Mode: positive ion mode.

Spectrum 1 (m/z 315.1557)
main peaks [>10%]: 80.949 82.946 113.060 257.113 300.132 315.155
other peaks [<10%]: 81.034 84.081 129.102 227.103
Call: Fragments with one fitting formula: 129.102 C6H13N2O+, 113.060 C6H9O2+, 84.081 C5H10N+, 81.034 C5H5O+. Formula: undetermined. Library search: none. RT 42 s.

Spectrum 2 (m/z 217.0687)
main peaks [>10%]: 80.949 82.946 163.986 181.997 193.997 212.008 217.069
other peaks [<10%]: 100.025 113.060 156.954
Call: Ion formula probably C7H14NaO6+. RT 42 s.

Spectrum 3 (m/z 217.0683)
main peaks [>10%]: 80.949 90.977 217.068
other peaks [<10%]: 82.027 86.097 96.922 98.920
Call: Likely inorganic or metal-containing ion. RT 36 s.

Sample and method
Study organism: Lingulodinium
MS platform: Q Exactive
Setting: coastal pier, red tide bloom
Material: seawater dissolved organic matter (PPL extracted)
Method: positive mode
Project: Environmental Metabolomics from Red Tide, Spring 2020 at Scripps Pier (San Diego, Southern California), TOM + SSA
